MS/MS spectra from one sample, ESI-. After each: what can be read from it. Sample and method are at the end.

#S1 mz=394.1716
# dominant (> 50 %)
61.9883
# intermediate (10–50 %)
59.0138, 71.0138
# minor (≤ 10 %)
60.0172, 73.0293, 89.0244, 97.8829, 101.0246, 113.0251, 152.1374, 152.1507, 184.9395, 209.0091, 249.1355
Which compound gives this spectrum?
Formula candidates: C16H28NO10- 0.89. Assuming C16H28NO10-: fragments: 249.1355 C11H21O6-, 113.0251 C5H5O3-, 101.0246 C4H5O3-, 89.0244 C3H5O3-, 73.0293 C3H5O2-, 71.0138 C3H3O2-, 59.0138 C2H3O2-. Energy setting: 27.5.

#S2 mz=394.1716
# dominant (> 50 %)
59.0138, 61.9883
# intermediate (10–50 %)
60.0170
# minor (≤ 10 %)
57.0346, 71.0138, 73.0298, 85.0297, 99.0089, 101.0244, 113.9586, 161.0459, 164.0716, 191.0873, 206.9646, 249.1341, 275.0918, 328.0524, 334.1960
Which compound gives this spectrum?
Formula candidates: C16H28NO10- 0.85. Assuming C16H28NO10-: main product ions: 161.0459 C6H9O5-, 101.0244 C4H5O3-, 73.0298 C3H5O2-, 71.0138 C3H3O2-, 59.0138 C2H3O2-, 57.0346 C3H5O-. Energy setting: 27.5.

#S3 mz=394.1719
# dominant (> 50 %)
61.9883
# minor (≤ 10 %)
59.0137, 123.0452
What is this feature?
Tentative composition C16H28NO10-. (p = 0.84). Energy setting: 27.5.
Peaks:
- 59.0137 C2H3O2-

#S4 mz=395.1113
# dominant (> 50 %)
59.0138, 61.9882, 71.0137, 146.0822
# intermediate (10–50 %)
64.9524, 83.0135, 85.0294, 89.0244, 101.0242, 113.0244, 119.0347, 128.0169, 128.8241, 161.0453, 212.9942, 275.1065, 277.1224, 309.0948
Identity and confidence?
Low-mass fragments fit 146.0822 C6H12NO3-, 113.0244 C5H5O3-, 101.0242 C4H5O3-, 89.0244 C3H5O3-, 85.0294 C4H5O2-, 71.0137 C3H3O2-, 59.0138 C2H3O2-. Often a marker: 113.0244 (hexuronic acid or hexose fragment), 89.0244 (lactate); isomers are possible. Energy setting: 27.5.

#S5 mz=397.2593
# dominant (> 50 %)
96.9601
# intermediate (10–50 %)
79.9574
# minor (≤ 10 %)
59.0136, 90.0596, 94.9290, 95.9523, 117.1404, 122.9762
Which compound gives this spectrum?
Tentative composition C22H37O6-. Energy setting: 27.5.

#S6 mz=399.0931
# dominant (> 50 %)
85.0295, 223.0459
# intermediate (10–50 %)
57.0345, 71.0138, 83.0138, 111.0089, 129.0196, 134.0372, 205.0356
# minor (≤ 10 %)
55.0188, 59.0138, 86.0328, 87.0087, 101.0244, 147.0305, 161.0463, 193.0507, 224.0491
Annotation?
[M-H]- of C17H20O11; a weak lead is COc1cc(C=CC(=O)OC(C(=O)O)C(O)C(OC)C(O)C(=O)O)ccc1O or something close to it. (p = 0.52). Energy setting: 27.5.
Peaks:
- 55.0188 C3H3O-
- 57.0345 C3H5O-
- 59.0138 C2H3O2-
- 71.0138 C3H3O2-
- 83.0138 C4H3O2-
- 85.0295 C4H5O2-
- 101.0244 C4H5O3-
- 111.0089 C5H3O3-
- 129.0196 C5H5O4-
- 134.0372 C8H6O2-•
- 161.0463 C6H9O5-
- 193.0507 C10H9O4-
- 205.0356 C7H9O7-
- 223.0459 C7H11O8-
Possible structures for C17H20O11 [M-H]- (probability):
- COc1cc(C=CC(=O)OC(C(=O)O)C(O)C(OC)C(O)C(=O)O)ccc1O (0.23)
- not listed (0.77)

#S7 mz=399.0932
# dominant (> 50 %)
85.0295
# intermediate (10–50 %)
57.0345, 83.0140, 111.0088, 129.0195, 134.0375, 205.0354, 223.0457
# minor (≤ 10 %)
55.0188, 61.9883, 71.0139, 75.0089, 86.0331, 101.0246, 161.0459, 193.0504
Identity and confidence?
[M-H]- of C17H20O11; a weak lead is COc1cc(C=CC(=O)OC(C(=O)O)C(O)C(OC)C(O)C(=O)O)ccc1O or something close to it. (p = 0.52). Energy setting: 27.5.
Peaks:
- 55.0188 C3H3O-
- 57.0345 C3H5O-
- 71.0139 C3H3O2-
- 83.0140 C4H3O2-
- 85.0295 C4H5O2-
- 101.0246 C4H5O3-
- 111.0088 C5H3O3-
- 129.0195 C5H5O4-
- 134.0375 C8H6O2-•
- 193.0504 C10H9O4-
- 205.0354 C7H9O7-
- 223.0457 C7H11O8-
Possible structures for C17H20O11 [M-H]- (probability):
- COc1cc(C=CC(=O)OC(C(=O)O)C(O)C(OC)C(O)C(=O)O)ccc1O (0.23)
- not listed (0.77)

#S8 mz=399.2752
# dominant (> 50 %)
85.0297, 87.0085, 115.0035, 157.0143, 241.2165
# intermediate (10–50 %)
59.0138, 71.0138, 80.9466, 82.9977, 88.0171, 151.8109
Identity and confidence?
Tentative composition C22H39O6-. (p = 0.84). Energy setting: 27.5.
Peaks:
- 59.0138 C2H3O2-
- 71.0138 C3H3O2-
- 85.0297 C4H5O2-
- 87.0085 C3H3O3-
- 115.0035 C4H3O4-
- 157.0143 C6H5O5-
Possible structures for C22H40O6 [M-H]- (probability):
- CCCCCCCCCCCCCCCCOCC(O)C1OC(=O)C(O)=C1O (0.42)
- not listed (0.58)

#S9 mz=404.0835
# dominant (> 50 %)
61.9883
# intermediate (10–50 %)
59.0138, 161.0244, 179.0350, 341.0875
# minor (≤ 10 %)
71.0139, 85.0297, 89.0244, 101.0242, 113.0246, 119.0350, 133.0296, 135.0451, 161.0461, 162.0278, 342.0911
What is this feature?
Tentative composition C15H18NO12-. (p = 0.63). Energy setting: 27.5.
Peaks:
- 59.0138 C2H3O2-
- 71.0139 C3H3O2-
- 89.0244 C3H5O3-
- 101.0242 C4H5O3-
- 133.0296 C8H5O2-
- 135.0451 C8H7O2-
- 161.0244 C9H5O3-
- 179.0350 C9H7O4-

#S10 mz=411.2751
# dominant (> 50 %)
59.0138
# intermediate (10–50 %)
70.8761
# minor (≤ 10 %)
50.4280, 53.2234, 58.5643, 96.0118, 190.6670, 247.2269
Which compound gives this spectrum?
Ion C23H39O6-, likely [M-H]- of C23H40O6; structure open. (p = 0.85). Energy setting: 27.5.
Peaks:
- 59.0138 C2H3O2-

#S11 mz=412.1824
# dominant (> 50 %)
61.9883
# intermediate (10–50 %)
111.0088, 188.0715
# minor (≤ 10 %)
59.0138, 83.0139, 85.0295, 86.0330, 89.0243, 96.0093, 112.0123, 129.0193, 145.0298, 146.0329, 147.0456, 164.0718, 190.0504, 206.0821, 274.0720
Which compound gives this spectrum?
Low-mass fragments fit 111.0088 C5H3O3-, 85.0295 C4H5O2-, 59.0138 C2H3O2-. Energy setting: 27.5.

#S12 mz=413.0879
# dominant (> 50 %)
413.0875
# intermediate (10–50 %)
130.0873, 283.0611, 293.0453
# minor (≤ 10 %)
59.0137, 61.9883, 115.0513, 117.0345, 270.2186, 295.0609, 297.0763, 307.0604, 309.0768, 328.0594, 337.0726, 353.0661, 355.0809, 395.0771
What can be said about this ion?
The ion is C21H17O9-. Energy setting: 27.5.

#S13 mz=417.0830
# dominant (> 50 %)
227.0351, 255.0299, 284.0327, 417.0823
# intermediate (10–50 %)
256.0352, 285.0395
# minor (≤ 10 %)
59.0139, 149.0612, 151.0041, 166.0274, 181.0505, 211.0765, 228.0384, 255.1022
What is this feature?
[M-H]- of C20H18O10; probably Juglanin, O=c1c(OC2OC(CO)C(O)C2O)c(-c2ccc(O)cc2)oc2cc(O)cc(O)c12 or a near isomer. (p = 0.85). Energy setting: 27.5.
Peaks:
- 227.0351 C13H7O4-
- 284.0327 C15H8O6-•
- 417.0823 C20H17O10- (precursor)
Possible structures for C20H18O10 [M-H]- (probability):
- Juglanin, O=c1c(OC2OC(CO)C(O)C2O)c(-c2ccc(O)cc2)oc2cc(O)cc(O)c12 (0.20)
- Kaempferol-3-O-arabinoside, O=c1c(OC2OCC(O)C(O)C2O)c(-c2ccc(O)cc2)oc2cc(O)cc(O)c12 (0.14)
- not listed (0.66)

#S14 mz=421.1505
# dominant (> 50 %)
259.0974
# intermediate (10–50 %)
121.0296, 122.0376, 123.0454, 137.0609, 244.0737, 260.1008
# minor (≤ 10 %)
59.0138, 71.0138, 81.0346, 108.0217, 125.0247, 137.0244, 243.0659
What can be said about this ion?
[M-H]- of C21H26O9; a weak lead is alpha,beta-Dihydrorhaponticin, COc1ccc(CCc2cc(O)cc(OC3OC(CO)C(O)C(O)C3O)c2)cc1O or something close to it. Likely class: Stilbenes. (p = 0.52). Energy setting: 27.5.
Peaks:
- 81.0346 C5H5O-
- 121.0296 C7H5O2-
- 122.0376 C7H6O2-•
- 123.0454 C7H7O2-
- 137.0244 C7H5O3-
- 137.0609 C8H9O2-
- 259.0974 C15H15O4-

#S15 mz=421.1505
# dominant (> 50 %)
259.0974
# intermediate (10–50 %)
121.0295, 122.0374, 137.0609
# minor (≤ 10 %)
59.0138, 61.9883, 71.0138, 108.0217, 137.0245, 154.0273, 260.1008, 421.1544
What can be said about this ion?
[M-H]- of C21H26O9; a weak lead is alpha,beta-Dihydrorhaponticin, COc1ccc(CCc2cc(O)cc(OC3OC(CO)C(O)C(O)C3O)c2)cc1O or something close to it. Likely class: Stilbenes. (p = 0.52). Energy setting: 27.5.
Peaks:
- 59.0138 C2H3O2-
- 121.0295 C7H5O2-
- 122.0374 C7H6O2-•
- 137.0245 C7H5O3-
- 137.0609 C8H9O2-
- 259.0974 C15H15O4-
- 421.1544 C21H25O9- (precursor)

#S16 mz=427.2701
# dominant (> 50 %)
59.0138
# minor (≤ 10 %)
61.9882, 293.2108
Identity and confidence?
Tentative composition C23H39O7-. (p = 0.67). Energy setting: 27.5.
Peaks:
- 59.0138 C2H3O2-

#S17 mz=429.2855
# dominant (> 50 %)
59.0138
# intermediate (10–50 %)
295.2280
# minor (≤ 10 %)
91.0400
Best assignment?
Tentative composition C23H41O7-. (p = 0.67). Energy setting: 27.5.
Peaks:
- 59.0138 C2H3O2-
- 295.2280 C18H31O3-

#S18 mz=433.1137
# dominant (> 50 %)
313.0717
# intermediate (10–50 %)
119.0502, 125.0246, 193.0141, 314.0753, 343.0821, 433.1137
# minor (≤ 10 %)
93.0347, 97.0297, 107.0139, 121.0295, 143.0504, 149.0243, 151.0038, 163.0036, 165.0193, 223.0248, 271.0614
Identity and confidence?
[M-H]- of C21H22O10; probably 8-C-Glucosylnaringenin, O=C1CC(c2ccc(O)cc2)Oc2c1c(O)cc(O)c2C1OC(CO)C(O)C(O)C1O or a near isomer. Likely class: Flavonoids. (p = 0.85). Energy setting: 27.5.
Peaks:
- 93.0347 C6H5O-
- 119.0502 C8H7O-
- 121.0295 C7H5O2-
- 125.0246 C6H5O3-
- 149.0243 C8H5O3-
- 165.0193 C8H5O4-
- 193.0141 C9H5O5-
- 271.0614 C15H11O5-
- 313.0717 C17H13O6-
- 433.1137 C21H21O10- (precursor)
Possible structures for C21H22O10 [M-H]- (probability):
- Hemiphloin, O=C1CC(c2ccc(O)cc2)Oc2cc(O)c(C3OC(CO)C(O)C(O)C3O)c(O)c21 (0.17)
- 8-C-Glucosylnaringenin, O=C1CC(c2ccc(O)cc2)Oc2c1c(O)cc(O)c2C1OC(CO)C(O)C(O)C1O (0.13)
- not listed (0.70)

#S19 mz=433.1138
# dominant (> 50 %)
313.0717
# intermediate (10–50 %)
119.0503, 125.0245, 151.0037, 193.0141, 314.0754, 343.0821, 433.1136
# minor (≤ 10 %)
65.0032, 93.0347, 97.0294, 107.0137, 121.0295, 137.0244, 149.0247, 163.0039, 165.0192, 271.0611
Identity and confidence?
[M-H]- of C21H22O10; probably 8-C-Glucosylnaringenin, O=C1CC(c2ccc(O)cc2)Oc2c1c(O)cc(O)c2C1OC(CO)C(O)C(O)C1O or a near isomer. Likely class: Flavonoids. (p = 0.85). Energy setting: 27.5.
Peaks:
- 65.0032 C4HO-
- 93.0347 C6H5O-
- 97.0294 C5H5O2-
- 119.0503 C8H7O-
- 121.0295 C7H5O2-
- 125.0245 C6H5O3-
- 137.0244 C7H5O3-
- 149.0247 C8H5O3-
- 165.0192 C8H5O4-
- 193.0141 C9H5O5-
- 271.0611 C15H11O5-
- 313.0717 C17H13O6-
- 433.1136 C21H21O10- (precursor)
Possible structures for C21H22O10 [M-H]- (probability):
- Hemiphloin, O=C1CC(c2ccc(O)cc2)Oc2cc(O)c(C3OC(CO)C(O)C(O)C3O)c(O)c21 (0.17)
- 8-C-Glucosylnaringenin, O=C1CC(c2ccc(O)cc2)Oc2c1c(O)cc(O)c2C1OC(CO)C(O)C(O)C1O (0.13)
- not listed (0.70)

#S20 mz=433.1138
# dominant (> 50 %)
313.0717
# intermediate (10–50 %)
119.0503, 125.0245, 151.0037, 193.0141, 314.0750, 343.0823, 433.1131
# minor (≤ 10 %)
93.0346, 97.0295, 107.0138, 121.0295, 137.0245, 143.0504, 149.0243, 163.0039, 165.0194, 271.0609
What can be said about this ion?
[M-H]- of C21H22O10; probably 8-C-Glucosylnaringenin, O=C1CC(c2ccc(O)cc2)Oc2c1c(O)cc(O)c2C1OC(CO)C(O)C(O)C1O or a near isomer. Likely class: Flavonoids. (p = 0.85). Energy setting: 27.5.
Peaks:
- 93.0346 C6H5O-
- 97.0295 C5H5O2-
- 119.0503 C8H7O-
- 121.0295 C7H5O2-
- 125.0245 C6H5O3-
- 149.0243 C8H5O3-
- 165.0194 C8H5O4-
- 193.0141 C9H5O5-
- 271.0609 C15H11O5-
- 313.0717 C17H13O6-
- 343.0823 C18H15O7- loss of C3H6O3
- 433.1131 C21H21O10- (precursor)
Possible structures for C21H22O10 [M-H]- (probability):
- Hemiphloin, O=C1CC(c2ccc(O)cc2)Oc2cc(O)c(C3OC(CO)C(O)C(O)C3O)c(O)c21 (0.17)
- 8-C-Glucosylnaringenin, O=C1CC(c2ccc(O)cc2)Oc2c1c(O)cc(O)c2C1OC(CO)C(O)C(O)C1O (0.13)
- not listed (0.70)

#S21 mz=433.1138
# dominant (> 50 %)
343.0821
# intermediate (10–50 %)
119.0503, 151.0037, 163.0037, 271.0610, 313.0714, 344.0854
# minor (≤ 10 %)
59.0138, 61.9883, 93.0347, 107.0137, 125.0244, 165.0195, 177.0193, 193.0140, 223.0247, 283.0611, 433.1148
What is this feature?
The ion is C21H21O10-. Energy setting: 27.5.

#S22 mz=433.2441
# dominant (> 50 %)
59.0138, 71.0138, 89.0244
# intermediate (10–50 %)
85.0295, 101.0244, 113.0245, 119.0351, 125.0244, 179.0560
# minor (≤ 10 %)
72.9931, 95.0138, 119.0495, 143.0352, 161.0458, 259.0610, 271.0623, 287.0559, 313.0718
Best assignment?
Ion C21H37O9-, likely [M-H]- of C21H38O9; structure open. (p = 0.86). Energy setting: 27.5.
Peaks:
- 59.0138 C2H3O2-
- 71.0138 C3H3O2-
- 72.9931 C2HO3-
- 85.0295 C4H5O2-
- 89.0244 C3H5O3-
- 95.0138 C5H3O2-
- 101.0244 C4H5O3-
- 113.0245 C5H5O3-
- 119.0351 C4H7O4-
- 125.0244 C6H5O3-
- 143.0352 C6H7O4-
- 161.0458 C6H9O5-
- 179.0560 C6H11O6-

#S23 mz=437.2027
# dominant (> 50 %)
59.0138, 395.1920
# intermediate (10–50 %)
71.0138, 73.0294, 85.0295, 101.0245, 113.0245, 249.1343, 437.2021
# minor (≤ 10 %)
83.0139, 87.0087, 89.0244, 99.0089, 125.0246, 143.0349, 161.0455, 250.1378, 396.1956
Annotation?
Ion C19H33O11-, likely [M-H]- of C19H34O11; structure open. Likely class: Fatty Acyls. (p = 0.84). Energy setting: 27.5.
Peaks:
- 59.0138 C2H3O2-
- 71.0138 C3H3O2-
- 73.0294 C3H5O2-
- 83.0139 C4H3O2-
- 85.0295 C4H5O2-
- 89.0244 C3H5O3-
- 99.0089 C4H3O3-
- 101.0245 C4H5O3-
- 113.0245 C5H5O3-
- 161.0455 C6H9O5-
- 249.1343 C11H21O6-
- 437.2021 C19H33O11- (precursor)

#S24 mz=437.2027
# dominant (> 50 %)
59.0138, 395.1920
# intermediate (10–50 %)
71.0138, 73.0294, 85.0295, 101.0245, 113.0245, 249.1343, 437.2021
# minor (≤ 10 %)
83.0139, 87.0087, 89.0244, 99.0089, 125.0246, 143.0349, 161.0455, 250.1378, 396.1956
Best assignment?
Ion C19H33O11-, likely [M-H]- of C19H34O11; structure open. Likely class: Fatty Acyls. (p = 0.84). Energy setting: 27.5.
Peaks:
- 59.0138 C2H3O2-
- 71.0138 C3H3O2-
- 73.0294 C3H5O2-
- 83.0139 C4H3O2-
- 85.0295 C4H5O2-
- 89.0244 C3H5O3-
- 99.0089 C4H3O3-
- 101.0245 C4H5O3-
- 113.0245 C5H5O3-
- 161.0455 C6H9O5-
- 249.1343 C11H21O6-
- 437.2021 C19H33O11- (precursor)

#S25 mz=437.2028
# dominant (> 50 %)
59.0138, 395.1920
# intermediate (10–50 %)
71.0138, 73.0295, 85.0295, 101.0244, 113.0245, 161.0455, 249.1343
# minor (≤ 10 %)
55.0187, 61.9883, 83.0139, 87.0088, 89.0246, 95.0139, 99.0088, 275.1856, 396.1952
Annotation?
Ion C19H33O11-, likely [M-H]- of C19H34O11; structure open. Likely class: Fatty Acyls. (p = 0.83). Energy setting: 27.5.
Peaks:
- 59.0138 C2H3O2-
- 71.0138 C3H3O2-
- 73.0295 C3H5O2-
- 83.0139 C4H3O2-
- 85.0295 C4H5O2-
- 87.0088 C3H3O3-
- 89.0246 C3H5O3-
- 99.0088 C4H3O3-
- 101.0244 C4H5O3-
- 113.0245 C5H5O3-
- 161.0455 C6H9O5-
- 249.1343 C11H21O6-

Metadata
Species named by the depositors: Arundina graminifolia
MS platform: Q Exactive
Project: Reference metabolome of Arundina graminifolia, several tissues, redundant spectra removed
